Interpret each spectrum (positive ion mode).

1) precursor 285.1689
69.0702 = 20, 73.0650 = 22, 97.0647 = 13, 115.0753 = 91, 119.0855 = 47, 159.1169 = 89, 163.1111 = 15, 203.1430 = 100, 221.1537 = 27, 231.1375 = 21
Ion C15H25O5+, likely [M+H]+ of C15H24O5; structure open. Elutes at 179 s.
Fragment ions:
m/z 231.1375 C15H19O2+ (loss of 3 H2O)
m/z 221.1537 C14H21O2+ (loss of CH2O2 + H2O)
m/z 203.1430 C14H19O+ (loss of CH6O4)
m/z 163.1111 C11H15O+
m/z 159.1169 C12H15+
m/z 119.0855 C9H11+
m/z 115.0753 C6H11O2+
m/z 97.0647 C6H9O+
m/z 73.0650 C4H9O+
m/z 69.0702 C5H9+

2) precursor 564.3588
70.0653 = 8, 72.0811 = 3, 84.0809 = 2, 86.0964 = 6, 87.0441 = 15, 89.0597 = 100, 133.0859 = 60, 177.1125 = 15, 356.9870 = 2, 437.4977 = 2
Likely dodecaethylene glycol, OCCOCCOCCOCCOCCOCCOCCOCCOCCOCCOCCOCCO (C24H50O13, [M+NH4]+). Likely class: Organooxygen compounds. Elutes at 180 s.
Fragment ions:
m/z 177.1125 C8H17O4+
m/z 133.0859 C6H13O3+
m/z 89.0597 C4H9O2+
m/z 87.0441 C4H7O2+
Candidates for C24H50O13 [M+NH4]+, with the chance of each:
dodecaethylene glycol, OCCOCCOCCOCCOCCOCCOCCOCCOCCOCCOCCOCCO 74%
something else 26%

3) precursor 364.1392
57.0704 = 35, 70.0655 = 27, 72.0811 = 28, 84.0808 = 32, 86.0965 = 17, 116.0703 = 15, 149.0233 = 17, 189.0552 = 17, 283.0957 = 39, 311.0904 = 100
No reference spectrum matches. Candidate ion formulas, none certain: C18H22NO7+ (score 0.80, explains 75%). If C18H22NO7+: fragments: 311.0904 C18H15O5+, 283.0957 C17H15O4+, 189.0552 C11H9O3+, 149.0233 C8H5O3+, 116.0703 C5H10NO2+, 86.0965 C5H12N+, 84.0808 C5H10N+, 72.0811 C4H10N+, 70.0655 C4H8N+, 57.0704 C4H9+. Elutes at 181 s.

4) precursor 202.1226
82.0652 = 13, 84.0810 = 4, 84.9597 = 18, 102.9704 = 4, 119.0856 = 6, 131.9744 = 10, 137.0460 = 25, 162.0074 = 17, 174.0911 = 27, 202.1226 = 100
Ion formula probably C13H16NO+. Elutes at 181 s.

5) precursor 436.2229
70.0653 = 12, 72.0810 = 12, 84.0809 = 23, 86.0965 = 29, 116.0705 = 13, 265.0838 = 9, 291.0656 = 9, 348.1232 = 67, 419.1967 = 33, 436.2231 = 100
Ion C25H30N3O4+, likely [M+H]+ of C25H29N3O4; structure open. This scan alone may not settle the call. Elutes at 187 s.
Fragment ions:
m/z 436.2231 C25H30N3O4+ precursor
m/z 419.1967 C25H27N2O4+ (loss of NH3)
m/z 348.1232 C21H18NO4+ (loss of C4H12N2)
m/z 291.0656 C18H11O4+
m/z 265.0838 C15H11N3O2+•
m/z 116.0705 C5H10NO2+
m/z 86.0965 C5H12N+
m/z 84.0809 C5H10N+
m/z 72.0810 C4H10N+
m/z 70.0653 C4H8N+
Candidates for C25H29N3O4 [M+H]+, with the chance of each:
Cadabicine, O=C1C=Cc2ccc(O)c(c2)Oc2ccc(cc2)C=CC(=O)NCCCNCCCCN1 20%
O=C1C=Cc2ccc(cc2)Oc2cc(ccc2O)C=CC(=O)NCCCNCCCCN1 (in silico) 6%
something else 74%

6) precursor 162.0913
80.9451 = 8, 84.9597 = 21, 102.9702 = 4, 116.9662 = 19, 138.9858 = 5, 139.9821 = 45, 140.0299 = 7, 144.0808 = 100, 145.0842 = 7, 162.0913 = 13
Likely Indole-3-ethanol, OCCc1c[nH]c2ccccc12 (C10H11NO, [M+H]+). Likely class: Indoles and derivatives. Elutes at 189 s.
Fragment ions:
m/z 162.0913 C10H12NO+ precursor
m/z 144.0808 C10H10N+ (loss of H2O)
Candidates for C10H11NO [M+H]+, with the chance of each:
Indole-3-ethanol, OCCc1c[nH]c2ccccc12 72%
something else 28%

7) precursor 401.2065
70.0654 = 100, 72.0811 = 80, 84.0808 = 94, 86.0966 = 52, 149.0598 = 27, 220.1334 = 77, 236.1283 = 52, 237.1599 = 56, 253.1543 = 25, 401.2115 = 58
Ion C22H29N2O5+, likely [M+H]+ of C22H28N2O5; structure open. Elutes at 191 s.
Fragment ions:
m/z 401.2115 C22H29N2O5+ precursor
m/z 253.1543 C13H21N2O3+
m/z 237.1599 C13H21N2O2+
m/z 236.1283 C13H18NO3+
m/z 220.1334 C13H18NO2+
m/z 149.0598 C9H9O2+
m/z 86.0966 C5H12N+
m/z 84.0808 C5H10N+
m/z 72.0811 C4H10N+
m/z 70.0654 C4H8N+
Candidates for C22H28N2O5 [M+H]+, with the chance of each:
O=C(CCc1ccc(O)cc1)NCCCCNC(=O)CCc1ccc(O)c(O)c1 (in silico) 22%
something else 78%

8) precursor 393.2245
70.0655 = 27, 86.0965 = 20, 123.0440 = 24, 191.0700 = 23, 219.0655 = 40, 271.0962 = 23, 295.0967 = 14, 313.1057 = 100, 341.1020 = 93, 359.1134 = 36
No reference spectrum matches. No formula scored well. Fragments with one fitting formula: 123.0440 C7H7O2+, 86.0965 C5H12N+, 70.0655 C4H8N+. Commonly read as 86.0965 (leucine or isoleucine immonium), 70.0655 (proline immonium), though other structures fit. Elutes at 192 s.

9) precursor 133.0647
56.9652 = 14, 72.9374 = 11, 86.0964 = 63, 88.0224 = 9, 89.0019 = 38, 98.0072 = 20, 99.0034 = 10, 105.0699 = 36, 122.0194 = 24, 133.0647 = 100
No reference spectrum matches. No formula scored well. Losses from the precursor: CO to 105.0699. Fragments with one fitting formula: 105.0699 C8H9+, 86.0964 C5H12N+. Commonly read as 86.0964 (leucine or isoleucine immonium), though other structures fit. Elutes at 195 s.

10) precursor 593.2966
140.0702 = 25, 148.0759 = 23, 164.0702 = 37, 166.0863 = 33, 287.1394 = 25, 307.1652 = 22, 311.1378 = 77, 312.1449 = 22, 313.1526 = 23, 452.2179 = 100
Ion C32H41N4O7+, likely [M+H]+ of C32H40N4O7; structure open. Likely class: Tetrapyrroles and derivatives. Elutes at 200 s.
Fragment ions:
m/z 452.2179 C25H30N3O5+
m/z 313.1526 C15H23NO6+•
m/z 312.1449 C15H22NO6+
m/z 311.1378 C18H19N2O3+
m/z 307.1652 C16H23N2O4+
m/z 287.1394 C16H19N2O3+
m/z 166.0863 C9H12NO2+
m/z 164.0702 C9H10NO2+
m/z 148.0759 C9H10NO+
m/z 140.0702 C7H10NO2+

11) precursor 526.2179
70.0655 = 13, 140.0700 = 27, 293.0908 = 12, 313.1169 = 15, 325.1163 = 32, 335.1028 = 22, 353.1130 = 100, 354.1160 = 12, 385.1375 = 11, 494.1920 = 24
Ion formula probably C27H32N3O8+. Elutes at 201 s.
Fragment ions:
m/z 494.1920 C26H28N3O7+ (loss of CH4O)
m/z 385.1375 C20H21N2O6+
m/z 353.1130 C19H17N2O5+
m/z 335.1028 C19H15N2O4+
m/z 325.1163 C15H19NO7+•
m/z 313.1169 C17H17N2O4+
m/z 293.0908 C17H13N2O3+
m/z 140.0700 C7H10NO2+
m/z 70.0655 C4H8N+

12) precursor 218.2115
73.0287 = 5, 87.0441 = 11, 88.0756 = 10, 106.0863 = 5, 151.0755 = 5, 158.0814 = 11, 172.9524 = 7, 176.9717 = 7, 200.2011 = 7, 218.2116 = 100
Composition C12H28NO2+; not identified further. Likely class: Fatty Acyls. Elutes at 201 s.
Fragment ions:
m/z 218.2116 C12H28NO2+ precursor
m/z 200.2011 C12H26NO+ (loss of H2O)
m/z 87.0441 C4H7O2+
m/z 73.0287 C3H5O2+

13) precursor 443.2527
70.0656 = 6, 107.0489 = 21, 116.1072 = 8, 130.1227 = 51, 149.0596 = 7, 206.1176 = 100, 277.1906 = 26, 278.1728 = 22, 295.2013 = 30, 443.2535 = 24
Ion C25H35N2O5+, likely [M+H]+ of C25H34N2O5; structure open. Elutes at 203 s.
Fragment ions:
m/z 443.2535 C25H35N2O5+ precursor
m/z 295.2013 C16H27N2O3+
m/z 277.1906 C16H25N2O2+
m/z 206.1176 C12H16NO2+
m/z 149.0596 C9H9O2+
m/z 130.1227 C7H16NO+
m/z 116.1072 C6H14NO+
m/z 107.0489 C7H7O+
m/z 70.0656 C4H8N+
Candidates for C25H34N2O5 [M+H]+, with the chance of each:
O=C(CCc1ccc(O)cc1)NCCCN(CCCCO)C(=O)CCc1ccc(O)cc1 (in silico) 18%
something else 82%

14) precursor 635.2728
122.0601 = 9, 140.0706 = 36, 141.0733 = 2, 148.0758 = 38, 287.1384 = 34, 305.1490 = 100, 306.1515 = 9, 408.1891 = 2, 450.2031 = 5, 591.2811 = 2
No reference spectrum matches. No formula scored well. Fragments with one fitting formula: 140.0706 C7H10NO2+, 122.0601 C7H8NO+. Elutes at 206 s.

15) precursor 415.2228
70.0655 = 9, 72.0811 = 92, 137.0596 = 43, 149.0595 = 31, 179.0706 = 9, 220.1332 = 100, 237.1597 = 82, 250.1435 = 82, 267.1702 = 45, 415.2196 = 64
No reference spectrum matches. Candidate ion formulas, none certain: C23H31N2O5+ (score 0.62, explains 91%). Top candidate: [M+H]+ of C23H30N2O5. If C23H31N2O5+: main product ions: 267.1702 C14H23N2O3+, 250.1435 C14H20NO3+, 237.1597 C13H21N2O2+, 220.1332 C13H18NO2+, 179.0706 C10H11O3+, 149.0595 C9H9O2+, 137.0596 C8H9O2+, 72.0811 C4H10N+, 70.0655 C4H8N+. Elutes at 210 s.

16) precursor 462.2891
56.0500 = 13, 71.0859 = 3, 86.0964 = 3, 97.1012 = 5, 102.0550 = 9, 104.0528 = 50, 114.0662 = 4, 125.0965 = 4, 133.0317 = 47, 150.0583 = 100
Ion formula probably C23H44NO6S+. Elutes at 216 s.
Fragment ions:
m/z 150.0583 C5H12NO2S+
m/z 133.0317 C5H9O2S+
m/z 125.0965 C8H13O+
m/z 104.0528 C4H10NS+
m/z 102.0550 C4H8NO2+
m/z 97.1012 C7H13+
m/z 56.0500 C3H6N+

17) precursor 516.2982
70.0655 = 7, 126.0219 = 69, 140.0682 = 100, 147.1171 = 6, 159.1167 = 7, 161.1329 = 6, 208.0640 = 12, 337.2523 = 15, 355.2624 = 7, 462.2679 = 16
Composition C26H46NO7S+; not identified further. Likely class: Steroids and steroid derivatives. Elutes at 225 s.
Fragment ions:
m/z 462.2679 C26H40NO4S+ (loss of 3 H2O)
m/z 355.2624 C24H35O2+
m/z 337.2523 C24H33O+
m/z 208.0640 C7H14NO4S+
m/z 161.1329 C12H17+
m/z 159.1167 C12H15+
m/z 147.1171 C11H15+
m/z 126.0219 C2H8NO3S+
m/z 70.0655 C4H8N+

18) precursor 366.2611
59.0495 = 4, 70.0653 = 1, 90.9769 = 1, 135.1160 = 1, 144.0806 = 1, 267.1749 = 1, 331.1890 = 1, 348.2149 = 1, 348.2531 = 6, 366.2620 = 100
Composition C19H37NNaO4+; not identified further. This ion alone may not settle the call. Elutes at 233 s.

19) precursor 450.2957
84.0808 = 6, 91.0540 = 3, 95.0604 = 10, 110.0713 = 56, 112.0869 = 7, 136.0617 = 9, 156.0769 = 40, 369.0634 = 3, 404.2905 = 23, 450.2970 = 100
Ion C24H40N3O5+, likely [M+H]+ of C24H39N3O5; structure open. Likely class: Carboxylic acids and derivatives. Elutes at 235 s.
Fragment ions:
m/z 450.2970 C24H40N3O5+ precursor
m/z 404.2905 C23H38N3O3+ (loss of CH2O2)
m/z 156.0769 C6H10N3O2+
m/z 112.0869 C5H10N3+
m/z 110.0713 C5H8N3+
m/z 95.0604 C5H7N2+
m/z 91.0540 C7H7+
m/z 84.0808 C5H10N+

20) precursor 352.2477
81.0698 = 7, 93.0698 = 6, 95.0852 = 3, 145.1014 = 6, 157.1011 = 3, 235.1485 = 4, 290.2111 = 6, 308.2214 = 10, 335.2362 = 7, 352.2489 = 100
Ion formula probably C20H34NO4+. Elutes at 238 s.
Fragment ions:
m/z 352.2489 C20H34NO4+ precursor
m/z 308.2214 C18H30NO3+ (loss of C2H4O)
m/z 290.2111 C18H28NO2+ (loss of C2H6O2)
m/z 235.1485 C18H19+
m/z 157.1011 C12H13+
m/z 145.1014 C11H13+
m/z 95.0852 C7H11+
m/z 93.0698 C7H9+
m/z 81.0698 C6H9+

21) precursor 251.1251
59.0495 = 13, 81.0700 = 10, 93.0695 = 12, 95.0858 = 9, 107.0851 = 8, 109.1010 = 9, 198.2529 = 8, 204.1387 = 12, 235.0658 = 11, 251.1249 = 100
Ion formula probably C12H20NaO4+. Elutes at 245 s.
Fragment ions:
m/z 251.1249 C12H20NaO4+ precursor
m/z 109.1010 C8H13+
m/z 107.0851 C8H11+
m/z 95.0858 C7H11+
m/z 93.0695 C7H9+
m/z 81.0700 C6H9+
m/z 59.0495 C3H7O+

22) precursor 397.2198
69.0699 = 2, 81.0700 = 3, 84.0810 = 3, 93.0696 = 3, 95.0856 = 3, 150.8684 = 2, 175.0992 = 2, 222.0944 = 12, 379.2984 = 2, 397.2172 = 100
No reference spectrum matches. No formula scored well. Fragments with one fitting formula: 95.0856 C7H11+, 93.0696 C7H9+, 84.0810 C5H10N+, 81.0700 C6H9+, 69.0699 C5H9+. Commonly read as 84.0810 (lysine or pipecolate immonium), though other structures fit. Elutes at 246 s.

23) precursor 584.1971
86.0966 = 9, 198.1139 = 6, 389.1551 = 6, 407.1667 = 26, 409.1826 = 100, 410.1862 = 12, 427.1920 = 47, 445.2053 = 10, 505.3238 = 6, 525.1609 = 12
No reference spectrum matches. No formula scored well. Fragments with one fitting formula: 86.0966 C5H12N+. Elutes at 262 s.

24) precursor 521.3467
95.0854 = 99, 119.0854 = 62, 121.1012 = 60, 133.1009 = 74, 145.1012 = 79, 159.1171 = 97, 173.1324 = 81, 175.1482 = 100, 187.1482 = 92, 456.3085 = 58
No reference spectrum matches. No formula scored well. Fragments with one fitting formula: 173.1324 C13H17+, 159.1171 C12H15+, 145.1012 C11H13+, 133.1009 C10H13+, 121.1012 C9H13+, 119.0854 C9H11+, 95.0854 C7H11+. Elutes at 263 s.

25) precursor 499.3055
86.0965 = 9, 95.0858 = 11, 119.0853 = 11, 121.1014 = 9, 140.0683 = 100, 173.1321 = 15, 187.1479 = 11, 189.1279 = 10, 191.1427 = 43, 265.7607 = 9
Composition C30H43O6+; not identified further. This scan alone may not settle the call. Elutes at 268 s.

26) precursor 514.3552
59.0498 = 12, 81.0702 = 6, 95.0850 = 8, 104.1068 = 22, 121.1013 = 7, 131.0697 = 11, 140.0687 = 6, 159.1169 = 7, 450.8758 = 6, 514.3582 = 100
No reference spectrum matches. No formula scored well. Fragments with one fitting formula: 159.1169 C12H15+, 121.1013 C9H13+, 104.1068 C5H14NO+, 95.0850 C7H11+, 81.0702 C6H9+, 59.0498 C3H7O+. Commonly read as 104.1068 (choline), though other structures fit. Elutes at 281 s.

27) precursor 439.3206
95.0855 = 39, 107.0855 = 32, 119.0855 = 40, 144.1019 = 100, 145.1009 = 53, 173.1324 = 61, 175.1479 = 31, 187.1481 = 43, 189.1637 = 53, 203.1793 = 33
Composition C29H43O3+; not identified further. Elutes at 284 s.
Fragment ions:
m/z 203.1793 C15H23+
m/z 189.1637 C14H21+
m/z 187.1481 C14H19+
m/z 175.1479 C13H19+
m/z 173.1324 C13H17+
m/z 145.1009 C11H13+
m/z 119.0855 C9H11+
m/z 107.0855 C8H11+
m/z 95.0855 C7H11+

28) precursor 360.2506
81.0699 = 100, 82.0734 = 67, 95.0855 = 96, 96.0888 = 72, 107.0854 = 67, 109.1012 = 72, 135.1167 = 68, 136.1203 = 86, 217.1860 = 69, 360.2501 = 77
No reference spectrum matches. No formula scored well. Fragments with one fitting formula: 135.1167 C10H15+, 109.1012 C8H13+, 107.0854 C8H11+, 95.0855 C7H11+, 81.0699 C6H9+. Elutes at 343 s.

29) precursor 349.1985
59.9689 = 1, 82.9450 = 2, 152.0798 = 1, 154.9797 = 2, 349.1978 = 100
Composition C18H30NaO5+; not identified further. This ion alone may not settle the call. Elutes at 355 s.

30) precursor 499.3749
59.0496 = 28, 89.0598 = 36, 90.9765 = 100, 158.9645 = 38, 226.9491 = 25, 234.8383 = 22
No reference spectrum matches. No formula scored well. Fragments with one fitting formula: 89.0598 C4H9O2+, 59.0496 C3H7O+. Commonly read as 89.0598 (polyethylene glycol unit), though other structures fit. Elutes at 392 s.

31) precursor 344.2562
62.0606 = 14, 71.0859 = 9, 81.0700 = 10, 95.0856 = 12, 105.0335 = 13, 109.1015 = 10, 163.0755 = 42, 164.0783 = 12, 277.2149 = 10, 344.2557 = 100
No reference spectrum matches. No formula scored well. Fragments with one fitting formula: 109.1015 C8H13+, 95.0856 C7H11+, 81.0700 C6H9+, 71.0859 C5H11+, 62.0606 C2H8NO+. Elutes at 393 s.

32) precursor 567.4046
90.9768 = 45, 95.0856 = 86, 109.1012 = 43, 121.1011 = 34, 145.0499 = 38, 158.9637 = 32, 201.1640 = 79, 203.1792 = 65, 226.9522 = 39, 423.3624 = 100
Ion formula probably C36H55O5+. Elutes at 457 s.
Fragment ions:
m/z 423.3624 C30H47O+
m/z 203.1792 C15H23+
m/z 201.1640 C15H21+
m/z 145.0499 C6H9O4+
m/z 121.1011 C9H13+
m/z 109.1012 C8H13+
m/z 95.0856 C7H11+

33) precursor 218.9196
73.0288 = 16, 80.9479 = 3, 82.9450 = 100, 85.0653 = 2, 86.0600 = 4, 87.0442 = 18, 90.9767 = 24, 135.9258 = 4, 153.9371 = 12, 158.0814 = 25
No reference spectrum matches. No formula scored well. Elutes at 480 s.

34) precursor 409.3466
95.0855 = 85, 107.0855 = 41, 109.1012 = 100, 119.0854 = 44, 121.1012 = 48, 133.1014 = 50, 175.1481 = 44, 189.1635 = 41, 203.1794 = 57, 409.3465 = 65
Composition C29H45O+; not identified further. This scan alone may not settle the call. Elutes at 489 s.
Fragment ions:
m/z 409.3465 C29H45O+ precursor
m/z 203.1794 C15H23+
m/z 189.1635 C14H21+
m/z 175.1481 C13H19+
m/z 133.1014 C10H13+
m/z 121.1012 C9H13+
m/z 119.0854 C9H11+
m/z 109.1012 C8H13+
m/z 107.0855 C8H11+
m/z 95.0855 C7H11+

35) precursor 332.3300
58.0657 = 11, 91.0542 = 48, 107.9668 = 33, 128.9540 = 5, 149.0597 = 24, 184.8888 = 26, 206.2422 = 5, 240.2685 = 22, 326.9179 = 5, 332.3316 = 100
Benzyl-dimethyl-tetradecylammonium, CCCCCCCCCCCCCC[N+](C)(C)Cc1ccccc1 or a close isomer (C23H42N, [M]+). Elutes at 526 s.

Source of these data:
Source: Mus musculus
Instrument: Q Exactive
Preparation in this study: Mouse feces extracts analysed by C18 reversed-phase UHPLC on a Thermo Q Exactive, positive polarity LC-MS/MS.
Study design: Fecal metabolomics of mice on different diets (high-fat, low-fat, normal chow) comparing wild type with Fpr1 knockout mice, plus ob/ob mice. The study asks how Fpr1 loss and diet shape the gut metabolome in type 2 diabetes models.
Medium: normal chow diet
Genotype: Fpr1 knockout
Material: feces
Title: SEED - Fpr1
